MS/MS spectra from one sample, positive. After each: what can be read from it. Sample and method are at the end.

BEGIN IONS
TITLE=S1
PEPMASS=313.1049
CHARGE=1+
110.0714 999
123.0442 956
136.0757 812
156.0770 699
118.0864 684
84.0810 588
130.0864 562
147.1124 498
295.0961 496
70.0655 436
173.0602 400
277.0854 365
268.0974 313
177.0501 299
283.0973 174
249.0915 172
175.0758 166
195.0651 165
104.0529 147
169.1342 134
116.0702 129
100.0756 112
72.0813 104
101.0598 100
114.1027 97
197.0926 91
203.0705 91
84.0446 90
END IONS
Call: By mass alone: 169.1342 C9H17N2O+, 147.1124 C6H15N2O2+, 118.0864 C5H12NO2+, 116.0702 C5H10NO2+, 84.0810 C5H10N+, 84.0446 C4H6NO+, 72.0813 C4H10N+, 70.0655 C4H8N+. Commonly read as 84.0810 (lysine or pipecolate immonium), 70.0655 (proline immonium), though other structures fit. Retention 55 s.

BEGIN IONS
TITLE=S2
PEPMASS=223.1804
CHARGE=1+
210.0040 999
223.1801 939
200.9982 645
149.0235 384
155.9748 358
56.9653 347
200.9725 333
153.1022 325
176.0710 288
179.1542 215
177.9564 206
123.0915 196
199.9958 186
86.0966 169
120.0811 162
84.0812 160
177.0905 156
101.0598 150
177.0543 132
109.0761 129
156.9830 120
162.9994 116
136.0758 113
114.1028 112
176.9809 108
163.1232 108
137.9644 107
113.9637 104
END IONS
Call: Tentative composition C13H23N2O+. This spectrum alone may not be enough to confirm it. Much of the strong signal is not assigned to this ion. Retention 94 s.

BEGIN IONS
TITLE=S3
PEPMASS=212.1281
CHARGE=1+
212.1281 999 precursor
166.1229 324 C10H16NO+ (loss of CH2O2)
150.0917 127 C9H12NO+ (loss of C2H6O2)
165.1024 97
100.0757 89 C5H10NO+ (loss of C6H8O2)
112.0757 71 C6H10NO+ (loss of C5H8O2)
101.0598 61 C5H9O2+ (loss of C6H9NO)
55.0548 57 C4H7+ (loss of C7H11NO3)
149.0601 53 C9H9O2+ (loss of C2H9NO)
111.0553 52
84.0811 51 C5H10N+ (loss of C6H8O3)
97.0761 48
105.0334 47 C7H5O+ (loss of C4H13NO2)
56.9653 44
81.0700 43 C6H9+ (loss of C5H9NO3)
124.0755 43 C7H10NO+ (loss of C4H8O2)
69.0702 41 C5H9+ (loss of C6H9NO3)
195.0651 39
70.0654 38 C4H8N+ (loss of C7H10O3)
107.0856 37 C8H11+ (loss of C3H7NO3)
149.0958 36 C10H13O+ (loss of CH5NO2)
88.0757 34 C4H10NO+ (loss of C7H8O2)
121.1010 32
194.1169 32 C11H16NO2+ (loss of H2O)
83.0492 30 C5H7O+ (loss of C6H11NO2)
84.9598 30
131.0860 29 C10H11+ (loss of CH7NO3)
95.0491 29 C6H7O+ (loss of C5H11NO2)
END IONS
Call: C11H18NO3+; most likely C11H17NO3 as [M+H]+. No structure assigned. Estimated probability 0.82. Retention 105 s.

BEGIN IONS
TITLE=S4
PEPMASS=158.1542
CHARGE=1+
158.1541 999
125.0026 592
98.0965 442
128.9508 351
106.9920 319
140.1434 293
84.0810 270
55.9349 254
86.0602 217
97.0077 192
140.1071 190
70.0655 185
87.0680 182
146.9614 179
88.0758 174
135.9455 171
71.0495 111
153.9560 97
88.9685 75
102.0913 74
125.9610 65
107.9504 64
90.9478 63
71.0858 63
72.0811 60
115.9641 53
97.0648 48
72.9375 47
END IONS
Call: C9H20NO+; most likely C9H19NO as [M+H]+. No structure assigned. Retention 57 s.

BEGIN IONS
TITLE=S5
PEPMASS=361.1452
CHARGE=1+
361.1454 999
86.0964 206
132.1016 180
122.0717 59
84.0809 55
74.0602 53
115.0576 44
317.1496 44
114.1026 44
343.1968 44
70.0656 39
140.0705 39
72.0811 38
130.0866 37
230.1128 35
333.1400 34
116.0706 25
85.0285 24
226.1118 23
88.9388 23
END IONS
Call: By mass alone: 130.0866 C6H12NO2+, 116.0706 C5H10NO2+, 86.0964 C5H12N+, 85.0285 C4H5O2+, 84.0809 C5H10N+, 74.0602 C3H8NO+, 72.0811 C4H10N+, 70.0656 C4H8N+. Commonly read as 86.0964 (leucine or isoleucine immonium), 84.0809 (lysine or pipecolate immonium), 70.0656 (proline immonium), though other structures fit. Retention 61 s.

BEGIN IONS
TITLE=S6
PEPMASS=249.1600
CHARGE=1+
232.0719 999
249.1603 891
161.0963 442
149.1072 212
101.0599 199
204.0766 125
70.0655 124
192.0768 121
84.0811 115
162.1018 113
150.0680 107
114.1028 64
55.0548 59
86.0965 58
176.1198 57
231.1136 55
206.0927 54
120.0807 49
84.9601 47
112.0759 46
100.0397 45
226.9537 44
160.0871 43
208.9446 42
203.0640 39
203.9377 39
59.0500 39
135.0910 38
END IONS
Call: By mass alone: 149.1072 C9H13N2+, 86.0965 C5H12N+, 84.0811 C5H10N+, 70.0655 C4H8N+, 55.0548 C4H7+. Retention 65 s.

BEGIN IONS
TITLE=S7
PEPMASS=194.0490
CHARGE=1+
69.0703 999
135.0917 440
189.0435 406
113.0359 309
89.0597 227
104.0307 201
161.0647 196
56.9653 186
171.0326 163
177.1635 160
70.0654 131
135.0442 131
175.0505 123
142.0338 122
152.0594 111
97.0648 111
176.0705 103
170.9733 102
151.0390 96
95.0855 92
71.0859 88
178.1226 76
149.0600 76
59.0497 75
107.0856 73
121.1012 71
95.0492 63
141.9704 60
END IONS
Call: By mass alone: 89.0597 C4H9O2+, 71.0859 C5H11+, 70.0654 C4H8N+, 69.0703 C5H9+, 59.0497 C3H7O+. Commonly read as 89.0597 (polyethylene glycol unit), though other structures fit. Retention 50 s.

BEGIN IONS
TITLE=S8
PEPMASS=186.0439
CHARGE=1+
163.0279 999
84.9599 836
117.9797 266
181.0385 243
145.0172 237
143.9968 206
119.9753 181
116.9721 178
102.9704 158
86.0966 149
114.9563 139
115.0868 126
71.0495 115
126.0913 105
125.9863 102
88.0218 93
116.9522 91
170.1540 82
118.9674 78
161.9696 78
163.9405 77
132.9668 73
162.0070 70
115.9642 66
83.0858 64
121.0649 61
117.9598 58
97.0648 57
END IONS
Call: Likely calcium adduct ion: CaC6H12NO3+. Estimated probability 0.58. Retention 72 s.

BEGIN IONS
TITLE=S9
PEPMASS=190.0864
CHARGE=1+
130.0652 999 C9H8N+ (loss of C2H4O2)
146.0602 808 C9H8NO+ (loss of C2H4O)
173.0811 796
137.0598 745 C8H9O2+ (loss of C3H3N)
167.9771 688
162.0549 485 C9H8NO2+ (loss of C2H4)
155.0705 364
139.9819 297
174.0936 163
116.9663 151
109.0650 140 C7H9O+ (loss of C4H3NO)
127.0754 135
84.9597 106
81.0701 104 C6H9+ (loss of C5H3NO2)
111.0442 96 C6H7O2+ (loss of C5H5N)
147.0635 95
131.0854 95 C10H11+ (loss of CHNO2)
121.9661 90
105.9631 85
166.9812 84
60.0449 72 C2H6NO+ (loss of C9H6O)
56.9653 51
145.1013 51
145.0652 50 C10H9O+ (loss of CH3NO)
138.0631 49
167.0560 46
88.9527 43
132.0807 42 C9H10N+ (loss of C2H2O2)
END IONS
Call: C11H12NO2+; most likely C11H11NO2 as [M+H]+. No structure assigned. Estimated probability 0.84. Retention 84 s.
Candidates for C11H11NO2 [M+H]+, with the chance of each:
Indole-3-propionic acid, O=C(O)CCc1c[nH]c2ccccc12, p=0.10
none of these, p=0.90

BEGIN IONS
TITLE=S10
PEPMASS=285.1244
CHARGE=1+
285.1258 999 precursor
86.0966 928 C5H12N+ (loss of C6H10NNaO3S)
157.0609 849 C6H9N2O3+ (loss of C5H13NaS)
70.0655 792 C4H8N+
84.0809 623 C5H10N+
128.0708 603 C6H10NO2+ (loss of C5H12NNaOS)
116.0709 497 C5H10NO2+ (loss of C6H12NNaOS)
128.1068 455 C7H14NO+ (loss of C4H8NNaO2S)
72.0812 398 C4H10N+
142.1227 380 C8H16NO+ (loss of C3H6NNaO2S)
114.0912 337 C6H12NO+ (loss of C5H10NNaO2S)
114.0663 303
214.0971 263
69.0703 160 C5H9+
56.9654 154
110.0714 149
260.1035 148
203.1066 133
201.0432 123
131.0856 120 C10H11+ (loss of CH11N2NaO3S)
159.1382 116 C9H19O2+ (loss of C2H3N2NaOS)
93.0699 115 C7H9+ (loss of C4H13N2NaO3S)
143.1172 112 C7H15N2O+ (loss of C4H7NaO2S)
261.0632 111
129.1025 108 C6H13N2O+ (loss of C5H9NaO2S)
266.1022 103
215.1397 94 C10H19N2O3+ (loss of CH3NaS)
130.0650 91 C9H8N+ (loss of C2H14NNaO3S)
END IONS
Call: Likely Leu-met, CSCCC(NC(=O)C(N)CC(C)C)C(=O)O or a close isomer (C11H22N2O3S, [M+Na]+). Likely class: Carboxylic acids and derivatives. Another ion of the same compound would help confirm this. Estimated probability 0.77. Retention 109 s.

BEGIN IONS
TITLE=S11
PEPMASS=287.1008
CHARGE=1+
287.1004 999 precursor
269.1239 304
86.0967 147 C5H12N+
100.0757 145 C5H10NO+ (loss of C8H6NNaO3)
171.1492 141
173.0656 141
116.0705 139 C5H10NO2+ (loss of C8H6NNaO2)
270.1264 122
119.0855 121 C9H11+ (loss of C4H5N2NaO4)
70.0655 98 C4H8N+
69.0702 95 C5H9+
191.0763 93
111.1172 56
130.0869 50 C6H12NO2+ (loss of C7H4NNaO2)
84.0810 50 C5H10N+
153.0547 47 C8H9O3+ (loss of C5H7N2NaO)
72.0812 43 C4H10N+
189.0430 41
143.1266 35
81.0699 33 C6H9+
135.0808 32 C9H11O+ (loss of C4H5N2NaO3)
114.1028 32
270.0981 31 C13H15N2NaO3+•
172.1534 30
199.0599 29
142.1224 28
144.1021 28 C7H14NO2+ (loss of C6H2NNaO2)
107.0493 28 C7H7O+ (loss of C6H9N2NaO3)
END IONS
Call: Tentative composition C13H16N2NaO4+. This spectrum alone may not be enough to confirm it. Estimated probability 0.70. Retention 52 s.

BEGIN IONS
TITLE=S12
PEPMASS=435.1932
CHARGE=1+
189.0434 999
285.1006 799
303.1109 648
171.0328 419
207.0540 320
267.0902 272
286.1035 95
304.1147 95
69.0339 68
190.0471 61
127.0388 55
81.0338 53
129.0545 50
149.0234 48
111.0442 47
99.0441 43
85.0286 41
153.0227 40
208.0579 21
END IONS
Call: By mass alone: 81.0338 C5H5O+, 69.0339 C4H5O+. Retention 51 s.

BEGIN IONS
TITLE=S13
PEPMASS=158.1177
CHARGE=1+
158.1177 999 precursor
98.0965 772 C6H12N+ (loss of C2H4O2)
79.0181 504 C5H3O+ (loss of C3H13NO)
86.0602 408 C4H8NO+ (loss of C4H8O)
125.0026 381
87.0680 345
140.1070 343 C8H14NO+ (loss of H2O)
128.9508 257
70.0655 236 C4H8N+ (loss of C4H8O2)
106.9920 232
88.0233 216
71.0495 182 C4H7O+ (loss of C4H9NO)
88.0758 181 C4H10NO+ (loss of C4H6O)
55.9349 177
140.1434 140
97.0077 127
84.0809 127 C5H10N+ (loss of C3H6O2)
70.0129 124
135.9455 121
146.9614 112
72.0811 101 C4H10N+ (loss of C4H6O2)
69.0702 94 C5H9+ (loss of C3H7NO2)
97.0649 89 C6H9O+ (loss of C2H7NO)
97.9914 77
56.9653 67
71.0858 60 C5H11+ (loss of C3H5NO2)
153.9559 56
99.0998 54
END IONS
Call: C8H16NO2+; most likely C8H15NO2 as [M+H]+. No structure assigned. Estimated probability 0.73. Retention 53 s.

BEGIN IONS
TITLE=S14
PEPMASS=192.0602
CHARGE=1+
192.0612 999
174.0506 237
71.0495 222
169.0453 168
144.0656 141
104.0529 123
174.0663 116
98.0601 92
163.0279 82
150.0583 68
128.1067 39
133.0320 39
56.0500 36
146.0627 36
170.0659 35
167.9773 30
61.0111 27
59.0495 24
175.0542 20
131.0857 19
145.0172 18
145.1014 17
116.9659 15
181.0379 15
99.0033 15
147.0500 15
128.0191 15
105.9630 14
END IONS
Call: Precursor loses H2O to 174.0506. By mass alone: 131.0857 C10H11+. Retention 72 s.

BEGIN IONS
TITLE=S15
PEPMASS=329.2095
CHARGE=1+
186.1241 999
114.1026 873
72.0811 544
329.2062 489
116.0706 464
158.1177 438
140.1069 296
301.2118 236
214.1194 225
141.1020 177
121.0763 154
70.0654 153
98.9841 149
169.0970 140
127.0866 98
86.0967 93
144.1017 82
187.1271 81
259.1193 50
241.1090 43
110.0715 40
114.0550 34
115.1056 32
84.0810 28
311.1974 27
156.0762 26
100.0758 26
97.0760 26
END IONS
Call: By mass alone: 121.0763 C7H9N2+, 116.0706 C5H10NO2+, 86.0967 C5H12N+, 72.0811 C4H10N+, 70.0654 C4H8N+. Commonly read as 70.0654 (proline immonium), though other structures fit. Retention 61 s.

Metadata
Species: Rattus norvegicus
MS platform: Q Exactive
Study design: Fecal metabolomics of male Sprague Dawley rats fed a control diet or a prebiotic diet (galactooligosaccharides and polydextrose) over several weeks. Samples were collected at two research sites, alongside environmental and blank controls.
Material: feces
Data set: ONR RatStudy
MassIVE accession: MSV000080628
